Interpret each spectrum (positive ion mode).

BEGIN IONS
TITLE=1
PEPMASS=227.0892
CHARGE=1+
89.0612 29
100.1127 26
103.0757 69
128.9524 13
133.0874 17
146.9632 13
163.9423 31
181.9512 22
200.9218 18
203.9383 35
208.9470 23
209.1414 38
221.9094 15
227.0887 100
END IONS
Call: Reads as inorganic or metal-containing ion. This scan alone may not settle the call. Estimated probability 0.78. It comes off at 1.5 min.

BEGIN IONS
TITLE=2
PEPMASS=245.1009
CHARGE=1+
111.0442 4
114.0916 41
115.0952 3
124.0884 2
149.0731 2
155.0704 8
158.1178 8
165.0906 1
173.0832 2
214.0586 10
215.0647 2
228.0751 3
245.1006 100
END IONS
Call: Ion formula probably C10H14N4NaO2+. This scan alone may not settle the call. Estimated probability 0.80. It comes off at 1.6 min.
Peaks: 111.0442 C6H7O2+ | 114.0916 C6H12NO+ | 173.0832 C9H9N4+ (CH5NaO2 lost) | 214.0586 C9H9N3NaO2+ (CH5N lost) | 228.0751 C10H11N3NaO2+ (NH3 lost) | 245.1006 C10H14N4NaO2+ precursor

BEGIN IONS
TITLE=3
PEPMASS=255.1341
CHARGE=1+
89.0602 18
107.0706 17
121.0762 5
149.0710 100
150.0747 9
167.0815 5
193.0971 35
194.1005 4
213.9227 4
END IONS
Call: [M+H]+ of C12H18N2O4; a weak lead is Cc1ccc(NC(=O)OCCOCCO)cc1N or something close to it. Likely class: Benzene and substituted derivatives. Estimated probability 0.51. It comes off at 1.6 min.
Candidates for C12H18N2O4 [M+H]+, with the chance of each: 39% Cc1ccc(NC(=O)OCCOCCO)cc1N | 21% Cc1ccc(N)cc1NC(=O)OCCOCCO | 15% Cc1c(N)cccc1NC(=O)OCCOCCO | 25% other
Peaks: 89.0602 C4H9O2+ | 107.0706 C4H11O3+ | 121.0762 C7H9N2+ | 149.0710 C8H9N2O+ | 167.0815 C8H11N2O2+ (C4H8O2 lost) | 193.0971 C10H13N2O2+ (C2H6O2 lost)

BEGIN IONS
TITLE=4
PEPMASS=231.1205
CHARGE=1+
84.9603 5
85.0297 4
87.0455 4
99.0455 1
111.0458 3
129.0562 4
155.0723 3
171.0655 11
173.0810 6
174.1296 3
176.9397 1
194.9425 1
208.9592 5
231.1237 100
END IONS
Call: No confident formula. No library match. It comes off at 1.6 min.

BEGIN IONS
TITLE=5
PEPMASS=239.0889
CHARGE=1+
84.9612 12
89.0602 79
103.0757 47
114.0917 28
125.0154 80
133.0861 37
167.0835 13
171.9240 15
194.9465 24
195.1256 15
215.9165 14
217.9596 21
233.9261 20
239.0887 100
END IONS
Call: The ion is C10H16NaO5+. This ion alone may not settle the call. It comes off at 1.6 min.

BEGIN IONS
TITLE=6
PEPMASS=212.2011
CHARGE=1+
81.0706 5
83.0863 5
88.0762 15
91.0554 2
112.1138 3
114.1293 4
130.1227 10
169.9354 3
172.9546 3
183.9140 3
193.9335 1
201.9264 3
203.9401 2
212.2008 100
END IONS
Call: Likely formula C13H25NO ([M+H]+, ion C13H26NO+). This scan alone may not settle the call. Estimated probability 0.87. It comes off at 1.6 min.
Peaks: 81.0706 C6H9+ | 83.0863 C6H11+ | 88.0762 C4H10NO+ | 91.0554 C7H7+ | 130.1227 C7H16NO+ (C6H10 lost) | 212.2008 C13H26NO+ precursor

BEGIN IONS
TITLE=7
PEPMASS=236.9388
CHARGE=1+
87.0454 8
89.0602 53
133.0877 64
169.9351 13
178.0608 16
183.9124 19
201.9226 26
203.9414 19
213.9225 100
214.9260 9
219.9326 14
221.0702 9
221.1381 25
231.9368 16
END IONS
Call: Reads as inorganic or metal-containing ion. This scan alone may not settle the call. Estimated probability 0.78. It comes off at 1.7 min.

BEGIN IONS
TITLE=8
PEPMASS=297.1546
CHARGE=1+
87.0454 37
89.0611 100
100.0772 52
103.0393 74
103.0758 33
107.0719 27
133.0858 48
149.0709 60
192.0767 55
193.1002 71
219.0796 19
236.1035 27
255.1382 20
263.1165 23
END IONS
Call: Ion formula probably C12H25O8+. This scan alone may not settle the call. It comes off at 1.7 min.

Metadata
Source: Homo sapiens
Acquired on: Q Exactive
Preparation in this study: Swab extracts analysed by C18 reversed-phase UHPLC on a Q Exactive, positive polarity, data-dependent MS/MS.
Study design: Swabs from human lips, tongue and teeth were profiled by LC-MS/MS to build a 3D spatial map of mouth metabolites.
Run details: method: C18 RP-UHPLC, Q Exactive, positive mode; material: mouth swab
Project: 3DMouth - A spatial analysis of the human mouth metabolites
